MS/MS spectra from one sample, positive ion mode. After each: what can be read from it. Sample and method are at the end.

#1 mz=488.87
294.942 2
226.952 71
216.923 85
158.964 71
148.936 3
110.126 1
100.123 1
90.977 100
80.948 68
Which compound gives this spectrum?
Reads as inorganic or metal-containing ion. Observed at 398 s.

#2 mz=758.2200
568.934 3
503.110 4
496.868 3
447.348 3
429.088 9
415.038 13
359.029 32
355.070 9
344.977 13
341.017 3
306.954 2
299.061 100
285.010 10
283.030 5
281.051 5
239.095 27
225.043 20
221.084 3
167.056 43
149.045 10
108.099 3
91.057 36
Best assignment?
Reads as siloxane background ion. Observed at 394 s.

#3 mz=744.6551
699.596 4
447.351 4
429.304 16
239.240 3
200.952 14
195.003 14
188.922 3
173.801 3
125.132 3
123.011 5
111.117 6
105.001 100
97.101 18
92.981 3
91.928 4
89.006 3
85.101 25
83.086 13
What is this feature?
No annotation. Observed at 396 s.

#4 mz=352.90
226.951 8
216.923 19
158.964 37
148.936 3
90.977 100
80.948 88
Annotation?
Reads as inorganic or metal-containing ion. Observed at 398 s.

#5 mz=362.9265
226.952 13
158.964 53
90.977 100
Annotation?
Probably not a sample metabolite as such: salt cluster ion, C5H5O10Na6+. Observed at 397 s.

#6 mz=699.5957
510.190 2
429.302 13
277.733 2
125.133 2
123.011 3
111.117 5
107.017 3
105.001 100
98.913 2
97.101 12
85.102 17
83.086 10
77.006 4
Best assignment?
Unassigned. Observed at 397 s.

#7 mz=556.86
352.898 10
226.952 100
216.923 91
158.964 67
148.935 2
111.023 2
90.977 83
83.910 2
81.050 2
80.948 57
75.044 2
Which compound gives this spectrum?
Reads as inorganic or metal-containing ion. Observed at 398 s.

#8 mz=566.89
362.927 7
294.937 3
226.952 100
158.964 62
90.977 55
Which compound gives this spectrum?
Reads as inorganic or metal-containing ion. Observed at 397 s.

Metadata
Acquired on: Q-Exactive
Run type: blank
Data set: Pseudonitzschia Metabolomes
Keywords: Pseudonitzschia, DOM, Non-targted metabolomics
